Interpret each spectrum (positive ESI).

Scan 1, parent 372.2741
MAJOR (> 40 %) at m/z 337.274; 319.263; 151.148 [C11H19+]; 123.116; 123.080; 121.101; 109.101 [C8H13+]; 95.085 [C7H11+]; 69.070 [C5H9+].
MODERATE (10–40 %) at m/z 355.289; 355.246 [C20H35O5+]; 309.278; 169.085 [C9H13O3+]; 149.132 [C11H17+]; 137.096 [C9H13O+]; 135.116 [C10H15+]; 125.096 [C8H13O+]; 113.059 [C6H9O2+]; 111.080 [C7H11O+]; 109.065 [C7H9O+]; 107.085 [C8H11+]; 99.080 [C6H11O+]; 99.044 [C5H7O2+]; 97.101 [C7H13+]; 97.065 [C6H9O+]; 93.070 [C7H9+]; 83.085 [C6H11+]; 81.070 [C6H9+].
Annotation: Likely formula C20H34O5 ([M+NH4]+, ion C20H38NO5+). The spectrum may be mixed. Elutes at 3.1 min. Energy setting: 32.
Chance of each structure: CCC1OC(=O)C(C)=CC(C)C(O)C(C)CCC(=O)C(C)C(O)C1C as [M+NH4]+ 0.17 | CCC1OC(=O)C(C)C(O)C(C)C(=O)C(C)CCC(=O)C(C)CC1C as [M+NH4]+ 0.16 | 2-(pentadecanoylamino)pentanedioic acid, CCCCCCCCCCCCCCC(=O)NC(CCC(=O)O)C(=O)O as [M+H]+ (in silico) 0.10 | other 0.57

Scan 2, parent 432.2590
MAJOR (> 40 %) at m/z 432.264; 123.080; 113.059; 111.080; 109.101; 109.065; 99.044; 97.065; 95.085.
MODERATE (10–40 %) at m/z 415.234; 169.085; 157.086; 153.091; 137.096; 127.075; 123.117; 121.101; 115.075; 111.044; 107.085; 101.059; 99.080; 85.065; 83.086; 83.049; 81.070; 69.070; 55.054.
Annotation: Ranked ion formulas (unconfirmed): C21H38NO8+ 0.84. Top candidate: [M+NH4]+ of C21H34O8. If C21H38NO8+: fragments: 415.234 C21H35O8+, 169.085 C9H13O3+, 157.086 C8H13O3+, 153.091 C9H13O2+, 137.096 C9H13O+, 127.075 C7H11O2+, 115.075 C6H11O2+, 113.059 C6H9O2+, 111.080 C7H11O+, 111.044 C6H7O2+, 109.101 C8H13+, 109.065 C7H9O+, 107.085 C8H11+, 101.059 C5H9O2+, 99.080 C6H11O+, 99.044 C5H7O2+, 97.065 C6H9O+, 95.085 C7H11+, 85.065 C5H9O+, 83.086 C6H11+, 83.049 C5H7O+, 81.070 C6H9+, 69.070 C5H9+, 55.054 C4H7+. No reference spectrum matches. The spectrum may be mixed. Elutes at 3.1 min. Energy setting: 32.

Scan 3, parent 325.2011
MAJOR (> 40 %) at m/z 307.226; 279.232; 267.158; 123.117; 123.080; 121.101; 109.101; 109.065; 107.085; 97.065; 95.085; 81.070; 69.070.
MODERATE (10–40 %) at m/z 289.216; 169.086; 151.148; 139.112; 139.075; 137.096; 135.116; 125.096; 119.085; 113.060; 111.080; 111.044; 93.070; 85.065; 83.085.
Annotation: Low-mass fragments fit 151.148 C11H19+, 135.116 C10H15+, 119.085 C9H11+, 111.044 C6H7O2+, 109.101 C8H13+, 107.085 C8H11+, 95.085 C7H11+, 93.070 C7H9+, 83.085 C6H11+, 81.070 C6H9+, 69.070 C5H9+. No formula scored well. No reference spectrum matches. The spectrum may be mixed. Elutes at 3.1 min. Energy setting: 32.

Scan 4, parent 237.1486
MAJOR (> 40 %) at m/z 219.137 [C14H19O2+]; 195.036; 179.106 [C11H15O2+]; 137.096 [C9H13O+]; 123.080; 121.101; 116.968.
MODERATE (10–40 %) at m/z 237.146 [C14H21O3+ precursor]; 219.174; 177.127 [C12H17O+]; 177.090 [C11H13O2+]; 161.132 [C12H17+]; 161.096 [C11H13O+]; 159.117 [C12H15+]; 135.116 [C10H15+]; 133.101 [C10H13+]; 125.096 [C8H13O+]; 119.085 [C9H11+]; 111.044 [C6H7O2+]; 109.101 [C8H13+]; 109.065 [C7H9O+]; 107.085 [C8H11+]; 97.065 [C6H9O+]; 95.085 [C7H11+]; 93.070 [C7H9+]; 83.085 [C6H11+]; 81.070 [C6H9+]; 69.070 [C5H9+].
Annotation: Best ion formula, uncertain: C14H21O3+. The spectrum may be mixed. Elutes at 3.1 min. Energy setting: 32.

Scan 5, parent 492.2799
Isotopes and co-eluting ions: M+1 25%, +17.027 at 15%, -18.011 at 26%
MAJOR (> 40 %) at m/z 492.277 [C23H42NO10+ precursor].
MODERATE (10–40 %) at m/z 123.080; 115.075 [C6H11O2+]; 113.059 [C6H9O2+]; 111.080 [C7H11O+]; 101.059 [C5H9O2+]; 99.044 [C5H7O2+]; 97.065 [C6H9O+]; 95.085 [C7H11+]; 71.049 [C4H7O+]; 57.034 [C3H5O+]; 55.054 [C4H7+].
MINOR (≤ 10 %) at m/z 215.233; 184.073 [C9H12O4+•]; 157.085 [C8H13O3+]; 141.090 [C8H13O2+]; 137.096 [C9H13O+]; 131.069 [C6H11O3+]; 121.101; 109.101 [C8H13+]; 99.080 [C6H11O+]; 93.070 [C7H9+]; 85.064 [C5H9O+]; 83.049 [C5H7O+]; 73.064 [C4H9O+]; 69.070 [C5H9+]; 67.054 [C5H7+]; 59.049 [C3H7O+].
Annotation: The ion is C23H42NO10+. A better scan would help confirm this. Elutes at 3.1 min. Energy setting: 32.

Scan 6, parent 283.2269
MAJOR (> 40 %) at m/z 265.216 [C17H29O2+]; 123.080; 121.101; 109.101 [C8H13+]; 107.085 [C8H11+]; 97.065 [C6H9O+]; 95.085 [C7H11+]; 69.070 [C5H9+].
MODERATE (10–40 %) at m/z 265.180; 265.144; 179.107; 169.085 [C9H13O3+]; 149.133 [C11H17+]; 139.075 [C8H11O2+]; 137.096 [C9H13O+]; 135.116 [C10H15+]; 133.101 [C10H13+]; 125.096 [C8H13O+]; 123.117; 119.085 [C9H11+]; 113.060 [C6H9O2+]; 111.080 [C7H11O+]; 111.044 [C6H7O2+]; 109.065 [C7H9O+]; 99.080 [C6H11O+]; 93.070 [C7H9+]; 83.085 [C6H11+]; 81.070 [C6H9+].
Annotation: Likely formula C17H30O3 ([M+H]+, ion C17H31O3+). The spectrum may be mixed. Elutes at 3.1 min. Energy setting: 32.

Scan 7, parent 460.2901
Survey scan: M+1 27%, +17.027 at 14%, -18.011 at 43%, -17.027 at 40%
MAJOR (> 40 %) at m/z 123.080; 113.059 [C6H9O2+]; 111.080 [C7H11O+]; 109.101 [C8H13+]; 99.044 [C5H7O2+]; 97.065 [C6H9O+]; 95.085 [C7H11+].
MODERATE (10–40 %) at m/z 460.294 [C23H42NO8+ precursor]; 181.122 [C11H17O2+]; 157.086 [C8H13O3+]; 155.106 [C9H15O2+]; 141.091 [C8H13O2+]; 139.075 [C8H11O2+]; 137.095 [C9H13O+]; 125.096 [C8H13O+]; 123.117; 121.101; 115.075 [C6H11O2+]; 109.065 [C7H9O+]; 107.085 [C8H11+]; 101.059 [C5H9O2+]; 99.080 [C6H11O+]; 93.070 [C7H9+]; 85.065 [C5H9O+]; 83.085 [C6H11+]; 81.070 [C6H9+]; 69.070 [C5H9+]; 59.049 [C3H7O+].
Annotation: Likely formula C23H38O8 ([M+NH4]+, ion C23H42NO8+). Elutes at 3.1 min. Energy setting: 32.

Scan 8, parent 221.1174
MAJOR (> 40 %) at m/z 221.116 [C13H17O3+ precursor].
MODERATE (10–40 %) at m/z 193.122 [C12H17O2+]; 165.054 [C9H9O3+]; 163.111 [C11H15O+]; 161.132; 137.059 [C8H9O2+]; 133.101 [C10H13+]; 123.080; 121.101; 57.070 [C4H9+].
MINOR (≤ 10 %) at m/z 203.178; 203.142; 179.106 [C11H15O2+]; 175.148; 175.112 [C12H15O+]; 161.096 [C11H13O+]; 151.111 [C10H15O+]; 151.075 [C9H11O2+]; 137.095 [C9H13O+]; 125.059 [C7H9O2+]; 119.085 [C9H11+]; 111.044 [C6H7O2+]; 109.101 [C8H13+]; 109.065 [C7H9O+]; 107.085 [C8H11+]; 105.070 [C8H9+]; 95.085 [C7H11+]; 81.070 [C6H9+].
Annotation: Best ion formula, uncertain: C13H17O3+. This spectrum alone may not be enough to confirm it. The spectrum may be mixed. Elutes at 3.1 min. Energy setting: 32.

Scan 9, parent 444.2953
MAJOR (> 40 %) at m/z 426.373; 123.117; 123.080; 121.101; 113.060 [C6H9O2+]; 109.101 [C8H13+]; 99.044 [C5H7O2+]; 97.065 [C6H9O+]; 95.085 [C7H11+]; 69.070 [C5H9+].
MODERATE (10–40 %) at m/z 213.856; 169.085 [C9H13O3+]; 157.085 [C8H13O3+]; 149.132 [C11H17+]; 141.090 [C8H13O2+]; 139.075 [C8H11O2+]; 137.095 [C9H13O+]; 125.096 [C8H13O+]; 115.075 [C6H11O2+]; 111.080 [C7H11O+]; 109.064 [C7H9O+]; 107.085 [C8H11+]; 101.060 [C5H9O2+]; 99.080 [C6H11O+]; 85.065 [C5H9O+]; 83.086 [C6H11+]; 81.070 [C6H9+]; 55.054 [C4H7+].
Annotation: Likely formula C23H38O7 ([M+NH4]+, ion C23H42NO7+). The spectrum may be mixed. Elutes at 3.1 min. Energy setting: 32.

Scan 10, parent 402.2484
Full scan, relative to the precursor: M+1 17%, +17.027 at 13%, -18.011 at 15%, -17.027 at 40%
MAJOR (> 40 %) at m/z 123.080; 113.059 [C6H9O2+]; 109.101 [C8H13+]; 99.044 [C5H7O2+]; 97.065 [C6H9O+]; 95.085 [C7H11+].
MODERATE (10–40 %) at m/z 402.254; 356.352; 157.086 [C8H13O3+]; 153.091 [C9H13O2+]; 139.075 [C8H11O2+]; 137.096 [C9H13O+]; 125.096 [C8H13O+]; 123.116; 121.101; 119.085 [C9H11+]; 115.075 [C6H11O2+]; 111.081 [C7H11O+]; 109.065 [C7H9O+]; 107.086 [C8H11+]; 101.060 [C5H9O2+]; 99.080 [C6H11O+]; 83.086 [C6H11+]; 81.070 [C6H9+]; 71.049 [C4H7O+]; 69.070 [C5H9+]; 59.049 [C3H7O+]; 55.054 [C4H7+].
Annotation: Best ion formula, uncertain: C20H36NO7+. Elutes at 3.2 min. Energy setting: 32.

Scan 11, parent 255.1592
MAJOR (> 40 %) at m/z 237.184; 179.106 [C11H15O2+]; 137.096 [C9H13O+]; 123.080; 121.101; 111.044 [C6H7O2+]; 109.101 [C8H13+]; 99.044 [C5H7O2+]; 97.065 [C6H9O+]; 95.085 [C7H11+].
MODERATE (10–40 %) at m/z 237.112; 219.175; 219.101; 209.117 [C12H17O3+]; 191.179; 191.106 [C12H15O2+]; 167.106 [C10H15O2+]; 159.116 [C12H15+]; 139.111 [C9H15O+]; 139.075 [C8H11O2+]; 135.116 [C10H15+]; 119.085 [C9H11+]; 111.080 [C7H11O+]; 109.065 [C7H9O+]; 107.085 [C8H11+]; 101.060 [C5H9O2+]; 81.070 [C6H9+]; 69.070 [C5H9+].
Annotation: Likely formula C14H22O4 ([M+H]+, ion C14H23O4+). The spectrum may be mixed. Elutes at 3.2 min. Energy setting: 32.

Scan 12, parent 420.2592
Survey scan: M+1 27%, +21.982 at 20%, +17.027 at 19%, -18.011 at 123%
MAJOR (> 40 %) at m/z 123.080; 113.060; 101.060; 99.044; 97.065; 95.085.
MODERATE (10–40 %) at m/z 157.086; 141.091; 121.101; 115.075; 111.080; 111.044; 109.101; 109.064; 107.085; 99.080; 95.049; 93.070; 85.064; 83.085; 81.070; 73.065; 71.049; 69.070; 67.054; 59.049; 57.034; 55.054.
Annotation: Ranked ion formulas (unconfirmed): C20H38NO8+ 0.63; C24H38NO3S+ 0.09. If C20H38NO8+: fragments: 157.086 C8H13O3+, 141.091 C8H13O2+, 115.075 C6H11O2+, 113.060 C6H9O2+, 111.080 C7H11O+, 111.044 C6H7O2+, 109.101 C8H13+, 109.064 C7H9O+, 107.085 C8H11+, 101.060 C5H9O2+, 99.080 C6H11O+, 99.044 C5H7O2+, 97.065 C6H9O+, 95.085 C7H11+, 95.049 C6H7O+, 93.070 C7H9+, 85.064 C5H9O+, 83.085 C6H11+, 81.070 C6H9+, 73.065 C4H9O+, 71.049 C4H7O+, 69.070 C5H9+, 67.054 C5H7+, 59.049 C3H7O+, 57.034 C3H5O+, 55.054 C4H7+. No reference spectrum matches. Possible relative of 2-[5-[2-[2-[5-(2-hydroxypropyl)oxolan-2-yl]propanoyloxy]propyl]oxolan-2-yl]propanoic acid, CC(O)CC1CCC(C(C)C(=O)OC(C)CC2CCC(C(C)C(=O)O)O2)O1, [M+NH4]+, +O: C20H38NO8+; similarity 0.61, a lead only. Elutes at 3.2 min. Energy setting: 32.

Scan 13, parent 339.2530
MAJOR (> 40 %) at m/z 339.251 [C20H35O4+ precursor]; 321.279; 321.241 [C20H33O3+]; 303.230 [C20H31O2+]; 137.095 [C9H13O+]; 123.117; 123.080; 121.101; 109.101 [C8H13+]; 107.085 [C8H11+]; 95.085 [C7H11+]; 83.085 [C6H11+]; 81.070 [C6H9+]; 69.070 [C5H9+].
MODERATE (10–40 %) at m/z 151.148 [C11H19+]; 151.112 [C10H15O+]; 149.132 [C11H17+]; 135.116 [C10H15+]; 125.096 [C8H13O+]; 119.086 [C9H11+]; 111.080 [C7H11O+]; 109.064 [C7H9O+]; 97.101 [C7H13+]; 97.065 [C6H9O+]; 93.070 [C7H9+]; 67.054 [C5H7+]; 57.070 [C4H9+]; 55.054 [C4H7+].
Annotation: Likely formula C20H34O4 ([M+H]+, ion C20H35O4+). The spectrum may be mixed. Elutes at 3.2 min. Energy setting: 32.

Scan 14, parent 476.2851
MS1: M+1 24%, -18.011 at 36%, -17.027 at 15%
MAJOR (> 40 %) at m/z 476.286 [C23H42NO9+ precursor]; 123.080; 113.059 [C6H9O2+]; 99.044 [C5H7O2+]; 97.065 [C6H9O+].
MODERATE (10–40 %) at m/z 181.122 [C11H17O2+]; 157.086 [C8H13O3+]; 137.095 [C9H13O+]; 131.070 [C6H11O3+]; 121.101; 115.075 [C6H11O2+]; 111.080 [C7H11O+]; 109.101 [C8H13+]; 109.065 [C7H9O+]; 101.059 [C5H9O2+]; 99.080 [C6H11O+]; 95.085 [C7H11+]; 93.070 [C7H9+]; 85.065 [C5H9O+]; 81.070 [C6H9+]; 79.054 [C6H7+]; 73.065 [C4H9O+]; 71.049 [C4H7O+]; 69.070 [C5H9+]; 67.054 [C5H7+]; 59.049 [C3H7O+]; 57.034 [C3H5O+]; 55.054 [C4H7+].
Annotation: Best ion formula, uncertain: C23H42NO9+. Elutes at 3.2 min. Energy setting: 32.

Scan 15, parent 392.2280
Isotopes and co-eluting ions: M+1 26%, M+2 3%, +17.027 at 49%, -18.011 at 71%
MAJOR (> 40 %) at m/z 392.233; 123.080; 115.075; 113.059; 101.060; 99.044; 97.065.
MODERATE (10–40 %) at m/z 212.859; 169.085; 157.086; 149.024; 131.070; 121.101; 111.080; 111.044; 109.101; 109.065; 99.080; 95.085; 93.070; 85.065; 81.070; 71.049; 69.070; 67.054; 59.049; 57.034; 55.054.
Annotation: Ranked ion formulas (unconfirmed): C18H34NO8+ 0.62. If C18H34NO8+: fragment formulas: 169.085 C9H13O3+, 157.086 C8H13O3+, 149.024 C8H5O3+, 131.070 C6H11O3+, 115.075 C6H11O2+, 113.059 C6H9O2+, 111.080 C7H11O+, 111.044 C6H7O2+, 109.101 C8H13+, 109.065 C7H9O+, 101.060 C5H9O2+, 99.080 C6H11O+, 99.044 C5H7O2+, 97.065 C6H9O+, 95.085 C7H11+, 93.070 C7H9+, 85.065 C5H9O+, 81.070 C6H9+, 71.049 C4H7O+, 69.070 C5H9+, 67.054 C5H7+, 59.049 C3H7O+, 57.034 C3H5O+, 55.054 C4H7+. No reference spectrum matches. Elutes at 3.2 min. Energy setting: 32.

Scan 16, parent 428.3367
MAJOR (> 40 %) at m/z 411.314; 393.302; 375.289 [C24H39O3+]; 123.117; 123.080; 121.101; 109.101 [C8H13+]; 97.065 [C6H9O+]; 95.085 [C7H11+]; 69.070 [C5H9+].
MODERATE (10–40 %) at m/z 365.306 [C23H41O3+]; 347.295 [C23H39O2+]; 169.086 [C9H13O3+]; 149.132 [C11H17+]; 139.075 [C8H11O2+]; 137.096 [C9H13O+]; 135.117 [C10H15+]; 125.096 [C8H13O+]; 119.086 [C9H11+]; 113.060 [C6H9O2+]; 111.080 [C7H11O+]; 109.064 [C7H9O+]; 107.086 [C8H11+]; 99.080 [C6H11O+]; 99.044 [C5H7O2+]; 83.085 [C6H11+]; 81.070 [C6H9+]; 67.054 [C5H7+].
Annotation: Likely formula C24H42O5 ([M+NH4]+, ion C24H46NO5+). The spectrum may be mixed. Elutes at 3.2 min. Energy setting: 32.

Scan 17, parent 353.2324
MAJOR (> 40 %) at m/z 123.080; 109.101 [C8H13+]; 95.085 [C7H11+].
MODERATE (10–40 %) at m/z 335.257; 317.247; 295.190 [C17H27O4+]; 181.122 [C11H17O2+]; 149.132 [C11H17+]; 141.091 [C8H13O2+]; 139.112 [C9H15O+]; 137.096 [C9H13O+]; 135.116 [C10H15+]; 133.101 [C10H13+]; 125.096 [C8H13O+]; 123.116; 121.101; 119.085 [C9H11+]; 113.059 [C6H9O2+]; 111.080 [C7H11O+]; 107.085 [C8H11+]; 99.044 [C5H7O2+]; 97.065 [C6H9O+]; 93.070 [C7H9+]; 85.064 [C5H9O+]; 83.085 [C6H11+]; 81.070 [C6H9+]; 69.070 [C5H9+]; 67.054 [C5H7+].
Annotation: Likely formula C20H32O5 ([M+H]+, ion C20H33O5+). The spectrum may be mixed. Elutes at 3.2 min. Energy setting: 32.

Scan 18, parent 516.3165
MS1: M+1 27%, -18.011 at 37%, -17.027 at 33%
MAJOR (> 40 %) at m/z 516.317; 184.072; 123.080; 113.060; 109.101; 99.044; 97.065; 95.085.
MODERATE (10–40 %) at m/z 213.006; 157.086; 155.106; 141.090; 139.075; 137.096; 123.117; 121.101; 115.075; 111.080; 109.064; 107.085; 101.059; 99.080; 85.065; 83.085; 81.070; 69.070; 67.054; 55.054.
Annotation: Ranked ion formulas (unconfirmed): C26H46NO9+ 0.58. If C26H46NO9+: fragment formulas: 157.086 C8H13O3+, 155.106 C9H15O2+, 141.090 C8H13O2+, 139.075 C8H11O2+, 137.096 C9H13O+, 115.075 C6H11O2+, 113.060 C6H9O2+, 111.080 C7H11O+, 109.101 C8H13+, 109.064 C7H9O+, 107.085 C8H11+, 101.059 C5H9O2+, 99.080 C6H11O+, 99.044 C5H7O2+, 97.065 C6H9O+, 95.085 C7H11+, 85.065 C5H9O+, 83.085 C6H11+, 81.070 C6H9+, 69.070 C5H9+, 67.054 C5H7+, 55.054 C4H7+. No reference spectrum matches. Elutes at 3.2 min. Energy setting: 32.

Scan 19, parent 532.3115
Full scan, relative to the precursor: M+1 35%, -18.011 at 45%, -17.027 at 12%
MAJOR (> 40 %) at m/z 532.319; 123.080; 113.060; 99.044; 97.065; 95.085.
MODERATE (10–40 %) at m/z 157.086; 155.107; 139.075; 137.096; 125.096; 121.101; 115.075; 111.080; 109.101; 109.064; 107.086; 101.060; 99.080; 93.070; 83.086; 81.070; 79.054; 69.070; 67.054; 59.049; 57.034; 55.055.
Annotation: Ranked ion formulas (unconfirmed): C26H46NO10+ 0.56. If C26H46NO10+: assigned ions: 157.086 C8H13O3+, 155.107 C9H15O2+, 139.075 C8H11O2+, 137.096 C9H13O+, 125.096 C8H13O+, 115.075 C6H11O2+, 113.060 C6H9O2+, 111.080 C7H11O+, 109.101 C8H13+, 109.064 C7H9O+, 107.086 C8H11+, 101.060 C5H9O2+, 99.080 C6H11O+, 99.044 C5H7O2+, 97.065 C6H9O+, 95.085 C7H11+, 93.070 C7H9+, 83.086 C6H11+, 81.070 C6H9+, 79.054 C6H7+, 69.070 C5H9+, 67.054 C5H7+, 59.049 C3H7O+, 57.034 C3H5O+, 55.055 C4H7+. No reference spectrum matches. Elutes at 3.2 min. Energy setting: 32.

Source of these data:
Organism or sample type: Mus musculus
MS platform: Thermo Q Exactive HF hybrid Orbitrap
Run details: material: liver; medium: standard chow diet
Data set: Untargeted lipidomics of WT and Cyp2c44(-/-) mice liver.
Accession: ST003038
